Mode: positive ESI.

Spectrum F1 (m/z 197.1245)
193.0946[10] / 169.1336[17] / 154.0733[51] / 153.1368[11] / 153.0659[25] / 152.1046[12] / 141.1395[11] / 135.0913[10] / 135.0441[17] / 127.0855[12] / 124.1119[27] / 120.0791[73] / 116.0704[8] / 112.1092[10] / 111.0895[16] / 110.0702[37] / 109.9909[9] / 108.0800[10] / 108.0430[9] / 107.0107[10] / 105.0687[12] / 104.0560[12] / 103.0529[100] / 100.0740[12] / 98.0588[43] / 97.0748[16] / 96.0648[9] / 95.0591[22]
Ion formula probably C5H17N4O4+. May be an in-source fragment. tR 2.0 min.

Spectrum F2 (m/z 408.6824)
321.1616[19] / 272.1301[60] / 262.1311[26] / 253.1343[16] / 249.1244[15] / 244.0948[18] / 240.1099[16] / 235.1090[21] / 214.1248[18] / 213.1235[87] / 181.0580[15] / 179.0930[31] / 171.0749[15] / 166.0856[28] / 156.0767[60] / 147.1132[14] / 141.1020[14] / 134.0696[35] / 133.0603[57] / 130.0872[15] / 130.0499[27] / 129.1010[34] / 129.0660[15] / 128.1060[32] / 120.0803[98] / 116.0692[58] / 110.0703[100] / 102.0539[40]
Small ions: 130.0872 C6H12NO2+, 116.0692 C5H10NO2+, 102.0539 C4H8NO2+. tR 2.0 min.

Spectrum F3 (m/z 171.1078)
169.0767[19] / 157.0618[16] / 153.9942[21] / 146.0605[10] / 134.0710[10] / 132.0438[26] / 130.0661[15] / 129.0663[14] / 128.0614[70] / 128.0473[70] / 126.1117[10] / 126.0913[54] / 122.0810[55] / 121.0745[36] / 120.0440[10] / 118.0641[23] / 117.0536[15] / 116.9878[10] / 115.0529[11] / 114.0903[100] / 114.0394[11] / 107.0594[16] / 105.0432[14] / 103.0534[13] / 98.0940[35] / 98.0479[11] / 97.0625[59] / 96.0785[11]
Not annotated. tR 2.0 min.

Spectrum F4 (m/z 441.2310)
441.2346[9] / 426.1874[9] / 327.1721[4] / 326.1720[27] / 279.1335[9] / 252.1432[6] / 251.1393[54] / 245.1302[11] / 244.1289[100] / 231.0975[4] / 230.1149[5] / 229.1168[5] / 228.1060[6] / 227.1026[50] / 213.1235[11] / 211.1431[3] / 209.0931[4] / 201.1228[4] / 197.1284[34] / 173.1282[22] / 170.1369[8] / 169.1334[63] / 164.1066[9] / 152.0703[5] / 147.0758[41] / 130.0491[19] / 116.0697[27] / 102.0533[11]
Likely formula C20H32N4O7 ([M+H]+, ion C20H33N4O7+). Confidence 0.84. tR 2.0 min.
Peak formulas, by exact mass: 441.2346: C20H33N4O7+ precursor | 327.1721: C19H23N2O3+ (CH10N2O4 lost) | 229.1168: C10H17N2O4+ | 227.1026: C10H15N2O4+ | 213.1235: C10H17N2O3+ | 197.1284: C10H17N2O2+ | 173.1282: C8H17N2O2+ | 169.1334: C9H17N2O+ | 164.1066: C10H14NO+ | 152.0703: C8H10NO2+ | 147.0758: C5H11N2O3+ | 130.0491: C5H8NO3+ | 116.0697: C5H10NO2+ | 102.0533: C4H8NO2+

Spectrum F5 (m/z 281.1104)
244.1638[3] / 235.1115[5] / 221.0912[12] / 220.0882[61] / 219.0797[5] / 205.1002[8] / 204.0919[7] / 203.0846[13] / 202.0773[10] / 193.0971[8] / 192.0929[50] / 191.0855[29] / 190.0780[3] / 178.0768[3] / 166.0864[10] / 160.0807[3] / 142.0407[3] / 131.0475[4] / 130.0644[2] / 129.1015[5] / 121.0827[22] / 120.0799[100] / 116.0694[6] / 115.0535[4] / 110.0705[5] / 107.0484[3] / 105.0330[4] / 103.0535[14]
Ion formula C13H17N2O5+; adduct and structure open. A better scan would help confirm this. Some main peaks are unassigned, so the spectrum may be mixed. tR 2.1 min.

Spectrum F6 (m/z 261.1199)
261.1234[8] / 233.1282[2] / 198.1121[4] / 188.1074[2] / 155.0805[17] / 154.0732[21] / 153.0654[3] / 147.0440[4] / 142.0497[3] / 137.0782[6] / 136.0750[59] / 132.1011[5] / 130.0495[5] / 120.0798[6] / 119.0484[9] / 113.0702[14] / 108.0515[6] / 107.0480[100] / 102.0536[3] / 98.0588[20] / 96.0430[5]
[M+H]+ of C14H16N2O3; probably cyclo(tyrosyl-prolyl), O=C1NC(Cc2ccc(O)cc2)C(=O)N2CCCC12 or a near isomer. Likely class: Carboxylic acids and derivatives. Confidence 0.87. tR 2.1 min.
Possible structures for C14H16N2O3 [M+H]+ (probability): cyclo(tyrosyl-prolyl), O=C1NC(Cc2ccc(O)cc2)C(=O)N2CCCC12, p=87% | O=C1NC2CCCN(C2=O)C1Cc1ccc(O)cc1, p=4% | not listed, p=9%
Peak formulas, by exact mass: 261.1234: C14H17N2O3+ precursor | 155.0805: C7H11N2O2+ (C7H6O lost) | 136.0750: C8H10NO+ (C6H7NO2 lost) | 130.0495: C5H8NO3+ (C9H9N lost) | 119.0484: C8H7O+ (C6H10N2O2 lost) | 113.0702: C5H9N2O+ (C9H8O2 lost) | 107.0480: C7H7O+ (C7H10N2O2 lost) | 98.0588: C5H8NO+ (C9H9NO2 lost) | 96.0430: C5H6NO+ (C9H11NO2 lost)

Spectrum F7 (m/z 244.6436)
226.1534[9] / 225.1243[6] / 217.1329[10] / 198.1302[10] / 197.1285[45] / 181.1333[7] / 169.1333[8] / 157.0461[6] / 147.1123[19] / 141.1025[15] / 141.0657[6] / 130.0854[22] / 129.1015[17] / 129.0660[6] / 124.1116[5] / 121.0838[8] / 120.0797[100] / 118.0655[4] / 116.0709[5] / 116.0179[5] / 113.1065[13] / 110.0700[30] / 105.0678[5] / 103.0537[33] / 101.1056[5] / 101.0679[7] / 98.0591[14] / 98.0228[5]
Unassigned. tR 2.1 min.

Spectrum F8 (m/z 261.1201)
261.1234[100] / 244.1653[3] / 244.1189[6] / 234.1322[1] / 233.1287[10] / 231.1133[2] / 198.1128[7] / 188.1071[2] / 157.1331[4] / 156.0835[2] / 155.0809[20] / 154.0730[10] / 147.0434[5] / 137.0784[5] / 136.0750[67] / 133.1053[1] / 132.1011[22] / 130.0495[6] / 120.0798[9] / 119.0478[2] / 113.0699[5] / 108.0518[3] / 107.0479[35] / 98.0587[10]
[M+H]+ of C14H16N2O3; probably cyclo(tyrosyl-prolyl), O=C1NC(Cc2ccc(O)cc2)C(=O)N2CCCC12 or a near isomer. Likely class: Carboxylic acids and derivatives. Confidence 0.82. tR 2.2 min.
Possible structures for C14H16N2O3 [M+H]+ (probability): cyclo(tyrosyl-prolyl), O=C1NC(Cc2ccc(O)cc2)C(=O)N2CCCC12, p=82% | not listed, p=18%
Peak formulas, by exact mass: 261.1234: C14H17N2O3+ precursor | 233.1287: C13H17N2O2+ (CO lost) | 155.0809: C7H11N2O2+ (C7H6O lost) | 147.0434: C9H7O2+ (C5H10N2O lost) | 136.0750: C8H10NO+ (C6H7NO2 lost) | 130.0495: C5H8NO3+ (C9H9N lost) | 113.0699: C5H9N2O+ (C9H8O2 lost) | 107.0479: C7H7O+ (C7H10N2O2 lost) | 98.0587: C5H8NO+ (C9H9NO2 lost)

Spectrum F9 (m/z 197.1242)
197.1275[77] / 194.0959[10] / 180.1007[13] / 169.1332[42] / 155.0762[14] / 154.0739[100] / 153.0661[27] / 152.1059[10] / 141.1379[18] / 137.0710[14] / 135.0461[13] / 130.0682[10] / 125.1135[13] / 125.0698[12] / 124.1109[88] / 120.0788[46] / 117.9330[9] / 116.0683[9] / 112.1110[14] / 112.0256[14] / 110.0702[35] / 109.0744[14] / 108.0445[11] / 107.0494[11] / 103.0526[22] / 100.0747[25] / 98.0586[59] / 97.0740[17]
Small ions: 141.1379 C8H17N2+, 116.0683 C5H10NO2+, 112.1110 C7H14N+. tR 2.2 min.

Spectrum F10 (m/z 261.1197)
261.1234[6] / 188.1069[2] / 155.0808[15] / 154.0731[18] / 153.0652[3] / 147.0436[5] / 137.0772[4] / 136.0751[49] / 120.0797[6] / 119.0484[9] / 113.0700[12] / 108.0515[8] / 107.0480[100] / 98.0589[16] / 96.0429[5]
[M+H]+ of C14H16N2O3; probably cyclo(tyrosyl-prolyl), O=C1NC(Cc2ccc(O)cc2)C(=O)N2CCCC12 or a near isomer. Confidence 0.87. tR 2.2 min.
Possible structures for C14H16N2O3 [M+H]+ (probability): cyclo(tyrosyl-prolyl), O=C1NC(Cc2ccc(O)cc2)C(=O)N2CCCC12, p=87% | O=C1NC2CCCN(C2=O)C1Cc1ccc(O)cc1, p=4% | not listed, p=9%
Peak formulas, by exact mass: 261.1234: C14H17N2O3+ precursor | 155.0808: C7H11N2O2+ (C7H6O lost) | 147.0436: C9H7O2+ (C5H10N2O lost) | 136.0751: C8H10NO+ (C6H7NO2 lost) | 119.0484: C8H7O+ (C6H10N2O2 lost) | 113.0700: C5H9N2O+ (C9H8O2 lost) | 107.0480: C7H7O+ (C7H10N2O2 lost) | 98.0589: C5H8NO+ (C9H9NO2 lost) | 96.0429: C5H6NO+ (C9H11NO2 lost)

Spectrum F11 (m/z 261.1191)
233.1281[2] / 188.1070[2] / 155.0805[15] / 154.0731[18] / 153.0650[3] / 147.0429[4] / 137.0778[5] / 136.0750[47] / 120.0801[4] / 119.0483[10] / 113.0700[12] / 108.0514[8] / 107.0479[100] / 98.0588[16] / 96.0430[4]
[M+H]+ of C14H16N2O3; probably cyclo(tyrosyl-prolyl), O=C1NC(Cc2ccc(O)cc2)C(=O)N2CCCC12 or a near isomer. Likely class: Carboxylic acids and derivatives. Confidence 0.87. tR 2.2 min.
Possible structures for C14H16N2O3 [M+H]+ (probability): cyclo(tyrosyl-prolyl), O=C1NC(Cc2ccc(O)cc2)C(=O)N2CCCC12, p=87% | O=C1NC2CCCN(C2=O)C1Cc1ccc(O)cc1, p=4% | not listed, p=9%
Peak formulas, by exact mass: 155.0805: C7H11N2O2+ (C7H6O lost) | 136.0750: C8H10NO+ (C6H7NO2 lost) | 119.0483: C8H7O+ (C6H10N2O2 lost) | 113.0700: C5H9N2O+ (C9H8O2 lost) | 107.0479: C7H7O+ (C7H10N2O2 lost) | 98.0588: C5H8NO+ (C9H9NO2 lost) | 96.0430: C5H6NO+ (C9H11NO2 lost)

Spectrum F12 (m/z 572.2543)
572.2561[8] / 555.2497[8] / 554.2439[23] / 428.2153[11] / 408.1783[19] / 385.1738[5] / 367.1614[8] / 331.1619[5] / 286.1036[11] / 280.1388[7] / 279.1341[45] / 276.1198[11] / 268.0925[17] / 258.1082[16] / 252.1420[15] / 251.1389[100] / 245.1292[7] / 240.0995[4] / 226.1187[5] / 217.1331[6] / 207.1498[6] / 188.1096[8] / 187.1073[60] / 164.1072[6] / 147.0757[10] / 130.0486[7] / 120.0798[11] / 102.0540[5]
Losses from the precursor: H2O to 554.2439. Formula candidates: C33H38N3O4S+, score 0.19; C29H38N3O9+, score 0.11. tR 2.3 min.

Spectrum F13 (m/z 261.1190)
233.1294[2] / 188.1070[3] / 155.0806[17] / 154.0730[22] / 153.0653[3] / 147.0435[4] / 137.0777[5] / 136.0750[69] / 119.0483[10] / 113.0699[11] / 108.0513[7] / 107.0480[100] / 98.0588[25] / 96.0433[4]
[M+H]+ of C14H16N2O3; probably cyclo(tyrosyl-prolyl), O=C1NC(Cc2ccc(O)cc2)C(=O)N2CCCC12 or a near isomer. Likely class: Carboxylic acids and derivatives. Confidence 0.87. tR 2.4 min.
Possible structures for C14H16N2O3 [M+H]+ (probability): cyclo(tyrosyl-prolyl), O=C1NC(Cc2ccc(O)cc2)C(=O)N2CCCC12, p=87% | O=C1NC2CCCN(C2=O)C1Cc1ccc(O)cc1, p=4% | not listed, p=9%
Peak formulas, by exact mass: 155.0806: C7H11N2O2+ (C7H6O lost) | 147.0435: C9H7O2+ (C5H10N2O lost) | 136.0750: C8H10NO+ (C6H7NO2 lost) | 119.0483: C8H7O+ (C6H10N2O2 lost) | 113.0699: C5H9N2O+ (C9H8O2 lost) | 107.0480: C7H7O+ (C7H10N2O2 lost) | 98.0588: C5H8NO+ (C9H9NO2 lost)

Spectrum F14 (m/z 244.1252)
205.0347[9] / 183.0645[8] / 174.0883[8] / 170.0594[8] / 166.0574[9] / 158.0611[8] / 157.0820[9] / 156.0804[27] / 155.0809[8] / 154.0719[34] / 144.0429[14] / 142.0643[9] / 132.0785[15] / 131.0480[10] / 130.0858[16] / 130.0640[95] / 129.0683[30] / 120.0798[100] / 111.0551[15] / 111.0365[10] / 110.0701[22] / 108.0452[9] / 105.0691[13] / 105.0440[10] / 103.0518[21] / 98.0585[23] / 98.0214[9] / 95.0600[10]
No annotation. tR 2.5 min.

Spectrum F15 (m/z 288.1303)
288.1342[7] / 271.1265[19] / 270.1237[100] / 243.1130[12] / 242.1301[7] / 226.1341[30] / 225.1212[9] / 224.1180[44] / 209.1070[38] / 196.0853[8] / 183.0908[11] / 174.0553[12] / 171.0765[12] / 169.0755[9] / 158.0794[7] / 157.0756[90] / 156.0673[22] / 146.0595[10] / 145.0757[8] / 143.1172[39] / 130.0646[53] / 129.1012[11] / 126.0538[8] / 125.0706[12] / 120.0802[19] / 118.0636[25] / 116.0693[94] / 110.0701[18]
Small ions: 116.0693 C5H10NO2+. Formula candidates: C15H18N3O3+, score 0.41. tR 2.7 min.

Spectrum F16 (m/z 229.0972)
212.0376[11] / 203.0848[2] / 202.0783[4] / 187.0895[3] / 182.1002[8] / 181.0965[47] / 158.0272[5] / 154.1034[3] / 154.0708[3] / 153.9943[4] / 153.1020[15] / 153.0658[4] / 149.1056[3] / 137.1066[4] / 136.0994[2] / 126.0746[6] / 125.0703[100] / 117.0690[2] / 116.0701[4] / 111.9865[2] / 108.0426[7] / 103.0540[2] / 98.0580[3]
Likely formula C10H16N2O2S ([M+H]+, ion C10H17N2O2S+). A better scan would help confirm this. Confidence 0.86. tR 2.8 min.
Possible structures for C10H16N2O2S [M+H]+ (probability): cyclo(methionylpropyl), CSCCC1NC(=O)C2CCCN2C1=O, p=43% | not listed, p=57%
Peak formulas, by exact mass: 181.0965: C9H13N2O2+ (CH4S lost) | 158.0272: C6H8NO2S+ (C4H9N lost) | 153.1020: C8H13N2O+ (C2H4OS lost) | 153.0658: C7H9N2O2+ (C3H8S lost) | 137.1066: C8H13N2+ (C2H4O2S lost) | 125.0703: C6H9N2O+ (C4H8OS lost) | 116.0701: C5H10NO2+ (C5H7NS lost) | 108.0426: C6H6NO+ (C4H11NOS lost)

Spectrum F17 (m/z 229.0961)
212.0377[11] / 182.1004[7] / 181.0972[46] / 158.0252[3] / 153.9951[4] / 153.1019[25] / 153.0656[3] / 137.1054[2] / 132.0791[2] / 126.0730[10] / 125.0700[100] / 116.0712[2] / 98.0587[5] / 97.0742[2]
[M+H]+ of C10H16N2O2S; a weak lead is cyclo(methionylpropyl), CSCCC1NC(=O)C2CCCN2C1=O or something close to it. Confidence 0.55. tR 2.8 min.
Possible structures for C10H16N2O2S [M+H]+ (probability): cyclo(methionylpropyl), CSCCC1NC(=O)C2CCCN2C1=O, p=55% | not listed, p=45%
Peak formulas, by exact mass: 181.0972: C9H13N2O2+ (CH4S lost) | 153.1019: C8H13N2O+ (C2H4OS lost) | 125.0700: C6H9N2O+ (C4H8OS lost) | 98.0587: C5H8NO+ (C5H9NOS lost)

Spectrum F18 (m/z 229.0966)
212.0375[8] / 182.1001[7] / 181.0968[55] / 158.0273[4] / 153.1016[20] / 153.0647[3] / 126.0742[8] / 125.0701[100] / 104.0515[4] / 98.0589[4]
[M+H]+ of C10H16N2O2S; a weak lead is cyclo(methionylpropyl), CSCCC1NC(=O)C2CCCN2C1=O or something close to it. Confidence 0.57. tR 2.8 min.
Possible structures for C10H16N2O2S [M+H]+ (probability): cyclo(methionylpropyl), CSCCC1NC(=O)C2CCCN2C1=O, p=57% | not listed, p=43%
Peak formulas, by exact mass: 181.0968: C9H13N2O2+ (CH4S lost) | 153.1016: C8H13N2O+ (C2H4OS lost) | 125.0701: C6H9N2O+ (C4H8OS lost)

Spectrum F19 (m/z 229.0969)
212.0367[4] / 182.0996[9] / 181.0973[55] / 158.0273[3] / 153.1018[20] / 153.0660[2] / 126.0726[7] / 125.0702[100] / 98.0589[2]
[M+H]+ of C10H16N2O2S; a weak lead is cyclo(methionylpropyl), CSCCC1NC(=O)C2CCCN2C1=O or something close to it. Confidence 0.57. tR 2.8 min.
Possible structures for C10H16N2O2S [M+H]+ (probability): cyclo(methionylpropyl), CSCCC1NC(=O)C2CCCN2C1=O, p=57% | not listed, p=43%
Peak formulas, by exact mass: 181.0973: C9H13N2O2+ (CH4S lost) | 153.1018: C8H13N2O+ (C2H4OS lost) | 125.0702: C6H9N2O+ (C4H8OS lost)

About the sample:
Sample origin: Photorhabdus or Xenorhabdus
MS platform: impact
Preparation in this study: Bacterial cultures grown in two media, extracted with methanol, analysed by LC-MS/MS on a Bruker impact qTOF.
Method: Bruker impact qTOF LC-MS/MS
Extract: methanol
Material: bacterial culture extract
Project: PhotoXeno Thai screen
MassIVE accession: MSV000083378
